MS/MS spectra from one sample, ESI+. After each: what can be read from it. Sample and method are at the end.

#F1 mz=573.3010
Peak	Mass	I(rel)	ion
1	313.2729	999	C19H37O3+
2	314.2762	199
3	155.0097	171	C3H8O5P+
4	184.0714	75
5	239.2371	52	C16H31O+
6	261.0357	37
7	173.0203	36
8	98.9843	29
9	335.0721	28
10	317.0623	23
11	315.2801	23
What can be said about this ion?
Probably LPI 16:0, C25H49O12P, as [M+H]+. tR 5.6 min.

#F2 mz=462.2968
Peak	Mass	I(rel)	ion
1	290.2824	999	C20H36N+ loss of C3H9O6P
2	308.2932	452	C20H38NO+ loss of C3H7O5P
3	291.2850	261
4	462.2956	203	precursor
5	388.2578	171	C20H39NO4P+ loss of C3H6O2
6	309.2984	147
7	155.0090	100	C3H8O5P+
8	95.0856	68	C7H11+
9	292.2908	55
10	177.1619	51	C13H21+
11	206.1897	51	C14H24N+
12	247.2405	50	C18H31+
13	98.9860	49
14	444.2867	48	C23H43NO5P+ loss of H2O
15	262.2527	45	C18H32N+
16	175.1463	45	C13H19+
17	138.1260	42
18	121.1017	41	C9H13+
19	173.0200	41	C3H10O6P+
20	445.2967	41
21	178.1570	39
22	180.1755	38
23	184.0651	38
24	266.2550	35
25	290.3379	34
26	318.0295	33
27	92.0584	32
28	350.2382	31
29	116.9857	31
30	140.1431	30
31	309.3654	30
32	345.8217	30
33	154.1505	29
34	109.1012	29
35	141.0647	29
36	388.3281	29
Identity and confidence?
Probably LPE O-18:3, C23H44NO6P, as [M+H]+. tR 5.8 min.

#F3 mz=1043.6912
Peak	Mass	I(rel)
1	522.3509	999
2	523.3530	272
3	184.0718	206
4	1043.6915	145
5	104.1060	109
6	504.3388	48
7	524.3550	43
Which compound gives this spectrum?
Ion formula C52H105N2O14P2+; adduct and structure open. Some main peaks are unassigned, so the spectrum may be mixed. tR 6.1 min.

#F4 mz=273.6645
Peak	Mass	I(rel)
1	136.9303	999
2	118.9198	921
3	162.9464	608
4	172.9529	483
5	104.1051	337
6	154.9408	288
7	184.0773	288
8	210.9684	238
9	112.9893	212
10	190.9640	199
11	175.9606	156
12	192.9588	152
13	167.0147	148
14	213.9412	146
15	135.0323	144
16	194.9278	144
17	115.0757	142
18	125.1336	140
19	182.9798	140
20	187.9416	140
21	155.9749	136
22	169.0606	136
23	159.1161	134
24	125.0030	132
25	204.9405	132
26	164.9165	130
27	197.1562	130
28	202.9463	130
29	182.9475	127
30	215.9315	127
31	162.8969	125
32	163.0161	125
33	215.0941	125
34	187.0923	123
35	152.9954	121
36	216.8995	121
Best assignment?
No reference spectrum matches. No confident formula. tR 6.4 min.

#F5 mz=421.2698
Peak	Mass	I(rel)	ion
1	313.2735	999	C19H37O3+ loss of C4H5KO
2	169.0254	461	C6H10KO3+
3	112.9992	434	C3H6KO2+
4	419.2748	377
5	419.1800	253
6	187.0339	126
7	257.2481	100
8	235.1733	99
9	285.1081	94
10	293.1307	82
11	155.0686	80	C8H11O3+
12	187.1766	77
13	190.9730	70
14	256.1389	69
15	284.1412	64
16	111.1207	63
17	200.9478	63
18	238.1394	63
19	182.0506	62
20	277.8140	62
21	139.9641	61
22	340.2254	61
23	125.1335	60
24	147.9603	60
25	349.7506	60
26	121.0997	59	C9H13+
27	285.9631	59
28	377.2636	59
29	98.0380	58
30	128.9602	58
31	149.1356	58
32	149.0965	57	C10H13O+
33	257.7129	57
34	288.7975	57
35	337.0978	57
36	193.9651	57
Best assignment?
Best ion formula, uncertain: C23H42KO4+. This ion alone may not settle the call. tR 6.7 min.

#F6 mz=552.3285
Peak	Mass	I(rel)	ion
1	367.3199	999	C23H43O3+ loss of C3H8NO6P
2	184.0729	680	C5H15NO4P+
3	368.3235	257
4	155.0096	167	C3H8O5P+
5	173.0189	158
6	293.2835	154	C20H37O+
7	380.3143	148	C23H42NO3+ loss of C3H9O6P
8	124.9998	90	C2H6O4P+
9	369.3241	74
10	98.9833	73	H4O4P+
11	185.0778	69
12	447.2901	54
13	381.3186	46
14	106.0494	45	C3H8NO3+
15	104.1045	40
16	121.1017	39
17	275.2742	36
18	107.0875	35
19	153.1239	32
20	245.9604	32
21	285.9575	32
22	242.0390	29
23	135.1181	28
24	186.0133	28
25	168.0009	27
26	95.0883	26
27	149.1311	26
28	334.3080	25
29	123.1150	25
30	338.1890	24
31	463.2487	23
32	334.9628	23
33	260.0554	23
34	196.0343	22
35	109.1005	22
36	125.1003	22
What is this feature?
A weak lead: LPS 20:1, C26H50NO9P, [M+H]+. tR 6.9 min.

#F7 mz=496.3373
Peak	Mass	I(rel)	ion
1	355.3187	999	C22H43O3+ loss of C2H8NO4P
2	184.0719	441	C5H15NO4P+
3	356.3232	171
4	104.1059	169	C5H14NO+
5	496.3340	148	precursor
6	155.0093	138	C3H8O5P+
7	325.3291	91
8	109.1015	81	C8H13+
9	117.0910	60	C6H13O2+
10	268.8622	60
11	435.2864	60	C22H44O6P+ loss of C2H7NO
12	204.9916	57
13	219.0387	55
14	171.0279	54
15	258.1022	54
16	139.0719	54
17	217.1922	52
18	168.9546	51
19	256.0784	51
20	274.0135	51
21	443.1295	51
22	478.3140	51
23	185.0813	51
24	195.0601	51
25	324.3256	50	C21H42NO+ loss of C3H9O6P
26	98.9790	49
27	357.3164	49
28	141.1613	48
29	156.9566	48
30	224.8576	48
31	312.9520	48
32	137.1307	48
33	150.9565	47
34	187.9715	47
35	375.1815	47
36	289.9436	46
Which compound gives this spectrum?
Best ion formula, uncertain: C24H51NO7P+. tR 7.2 min.

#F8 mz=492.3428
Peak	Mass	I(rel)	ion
1	320.3298	999	C22H42N+ loss of C3H9O6P
2	338.3412	330	C22H44NO+ loss of C3H7O5P
3	321.3345	270
4	492.3399	116	precursor
5	474.3345	92	C25H49NO5P+ loss of H2O
6	339.3417	80
7	155.0100	66	C3H8O5P+
8	418.3055	50	C22H45NO4P+ loss of C3H6O2
9	98.9840	31
10	332.1368	29
11	340.3477	27
12	388.1936	27
13	142.0233	25
14	109.0986	23
15	331.1270	23
16	322.3361	20
Annotation?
Probably LPE O-20:2, C25H50NO6P, as [M+H]+. tR 7.2 min.

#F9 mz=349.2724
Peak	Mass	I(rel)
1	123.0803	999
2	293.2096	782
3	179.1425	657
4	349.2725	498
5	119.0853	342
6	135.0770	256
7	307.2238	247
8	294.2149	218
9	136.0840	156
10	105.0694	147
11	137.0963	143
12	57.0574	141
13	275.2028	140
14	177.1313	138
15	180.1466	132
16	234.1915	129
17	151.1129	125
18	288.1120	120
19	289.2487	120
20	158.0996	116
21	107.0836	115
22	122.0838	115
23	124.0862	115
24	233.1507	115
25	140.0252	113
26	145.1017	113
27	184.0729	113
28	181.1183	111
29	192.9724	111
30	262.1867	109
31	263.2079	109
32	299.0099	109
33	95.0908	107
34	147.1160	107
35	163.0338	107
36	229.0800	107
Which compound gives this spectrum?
Best ion formula, uncertain: C22H37O3+. tR 7.3 min.

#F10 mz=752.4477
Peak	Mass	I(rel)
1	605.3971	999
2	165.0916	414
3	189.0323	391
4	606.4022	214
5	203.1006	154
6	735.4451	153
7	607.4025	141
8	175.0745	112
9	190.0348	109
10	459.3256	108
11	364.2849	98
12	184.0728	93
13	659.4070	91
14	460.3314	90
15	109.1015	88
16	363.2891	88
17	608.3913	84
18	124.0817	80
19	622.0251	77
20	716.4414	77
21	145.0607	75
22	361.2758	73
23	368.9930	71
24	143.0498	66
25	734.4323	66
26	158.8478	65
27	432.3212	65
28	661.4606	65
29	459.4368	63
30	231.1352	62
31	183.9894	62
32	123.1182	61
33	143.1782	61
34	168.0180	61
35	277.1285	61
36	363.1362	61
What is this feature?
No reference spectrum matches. No confident formula. Low-mass fragments fit 143.1782 C10H23+, 109.1015 C8H13+. tR 7.5 min.

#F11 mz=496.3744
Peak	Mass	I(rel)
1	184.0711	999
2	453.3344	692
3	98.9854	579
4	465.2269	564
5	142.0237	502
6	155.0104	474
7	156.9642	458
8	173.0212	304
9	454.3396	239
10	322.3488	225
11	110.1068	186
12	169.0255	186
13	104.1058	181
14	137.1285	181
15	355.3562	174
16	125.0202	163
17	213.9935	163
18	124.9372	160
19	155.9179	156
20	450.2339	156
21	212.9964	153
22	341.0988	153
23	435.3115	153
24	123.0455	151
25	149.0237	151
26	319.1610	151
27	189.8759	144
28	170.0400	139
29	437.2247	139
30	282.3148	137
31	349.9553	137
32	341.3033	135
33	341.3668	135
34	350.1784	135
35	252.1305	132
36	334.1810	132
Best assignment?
Best ion formula, uncertain: C25H55NO6P+. Some main peaks are unassigned, so the spectrum may be mixed. tR 7.8 min.

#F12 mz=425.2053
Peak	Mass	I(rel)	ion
1	425.2067	999	precursor
2	365.1856	690	C22H25N2O3+ loss of C2H4O2
3	281.1317	279	C22H17+ loss of C2H12N2O5
4	366.1869	220
5	207.0578	120
6	310.1364	114
7	369.1500	114
8	322.3389	105
9	327.1352	90	C23H19O2+ loss of CH10N2O3
10	138.9944	75
11	166.0958	75
12	159.1156	72	C12H15+
13	365.2478	66
14	383.1960	65	C22H27N2O4+ loss of C2H2O
15	176.9845	64
16	140.0650	62
17	130.9769	62
18	232.0518	60
19	321.2108	59
20	331.2487	59
21	247.8296	58
22	328.0332	58
23	356.1418	58
24	219.0936	57
25	135.1143	56
26	159.0003	56
27	198.0523	56
28	252.0815	56
29	180.0093	55
30	205.9823	55
31	151.1101	54	C10H15O+
32	166.9782	54
33	213.9459	53
34	223.9483	53
35	354.1406	53
36	97.9673	52
What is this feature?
Best ion formula, uncertain: C24H29N2O5+. tR 7.9 min.

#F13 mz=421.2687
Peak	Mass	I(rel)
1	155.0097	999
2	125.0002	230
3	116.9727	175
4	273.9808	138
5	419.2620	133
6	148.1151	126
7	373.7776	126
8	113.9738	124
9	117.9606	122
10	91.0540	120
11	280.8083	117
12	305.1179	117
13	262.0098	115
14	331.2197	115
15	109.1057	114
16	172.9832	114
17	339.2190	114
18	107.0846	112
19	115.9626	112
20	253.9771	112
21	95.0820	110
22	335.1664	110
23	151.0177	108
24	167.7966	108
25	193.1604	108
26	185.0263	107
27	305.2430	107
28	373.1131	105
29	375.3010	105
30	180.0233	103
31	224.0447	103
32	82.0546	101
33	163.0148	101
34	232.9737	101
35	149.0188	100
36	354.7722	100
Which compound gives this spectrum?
Best ion formula, uncertain: C21H42O6P+. This scan alone may not settle the call. tR 8.2 min.

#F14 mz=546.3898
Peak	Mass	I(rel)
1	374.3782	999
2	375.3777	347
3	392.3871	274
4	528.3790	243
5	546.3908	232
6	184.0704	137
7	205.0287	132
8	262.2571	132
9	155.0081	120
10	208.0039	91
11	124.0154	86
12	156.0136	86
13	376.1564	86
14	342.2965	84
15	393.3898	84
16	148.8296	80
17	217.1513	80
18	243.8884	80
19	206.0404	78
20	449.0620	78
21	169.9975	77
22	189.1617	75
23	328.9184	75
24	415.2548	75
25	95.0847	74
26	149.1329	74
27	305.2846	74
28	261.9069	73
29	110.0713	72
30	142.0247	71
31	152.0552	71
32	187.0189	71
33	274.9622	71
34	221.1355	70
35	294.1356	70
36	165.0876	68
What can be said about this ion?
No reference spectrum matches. No confident formula. Mass differences fit H2O to 528.3790. Low-mass fragments fit 95.0847 C7H11+. tR 8.4 min.

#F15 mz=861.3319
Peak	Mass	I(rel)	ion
1	204.0866	999	C8H14NO5+
2	186.0751	245	C8H12NO4+
3	205.0904	207
4	126.0547	179	C6H8NO2+
5	350.1382	161	C21H20NO4+
6	168.0616	157
7	144.0654	144	C6H10NO3+
8	366.1422	138
9	184.0710	125	C9H12O4+•
10	138.0504	111
11	171.0020	109	C5H3N2O5+
12	333.3240	103	C22H41N2+
13	163.0643	101
14	77.8724	98
15	611.4637	98
16	248.0784	97
17	391.1847	95	C20H27N2O6+
18	477.2194	95
19	539.7493	95
20	138.0822	94
21	189.0059	92
22	504.3319	92	C29H46NO6+
23	603.5280	92
24	337.1162	91	C19H17N2O4+
25	302.0909	90
26	550.6935	90
27	715.2632	90	C29H47O20+ loss of C5H10N2O3
28	238.1119	88
29	526.1208	88	C15H28NO19+
30	771.2971	88	C31H51N2O20+ loss of C3H6O3
31	856.9603	88
32	581.9440	87
33	534.0886	85
34	122.8361	84
35	323.0220	82	C10H11O12+
36	407.2891	82	C23H39N2O4+
What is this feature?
Best ion formula, uncertain: C34H57N2O23+. Likely class: Organooxygen compounds. tR 8.4 min.

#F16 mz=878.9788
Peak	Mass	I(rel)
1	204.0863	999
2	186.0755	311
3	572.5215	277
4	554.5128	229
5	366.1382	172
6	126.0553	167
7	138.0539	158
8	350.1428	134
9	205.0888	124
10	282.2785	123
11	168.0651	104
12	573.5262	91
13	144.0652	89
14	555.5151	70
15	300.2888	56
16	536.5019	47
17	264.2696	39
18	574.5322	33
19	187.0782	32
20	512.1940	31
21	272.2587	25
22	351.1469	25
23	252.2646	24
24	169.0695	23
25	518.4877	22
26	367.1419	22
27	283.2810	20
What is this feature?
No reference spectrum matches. No confident formula. Low-mass fragments fit 144.0652 C6H10NO3+, 126.0553 C6H8NO2+. tR 8.5 min.

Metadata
Organism: Homo sapiens
Acquired on: maXis
Sample: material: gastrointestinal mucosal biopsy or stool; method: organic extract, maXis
Title: Human dataset
Keywords: Human, Gastrointestinal tract
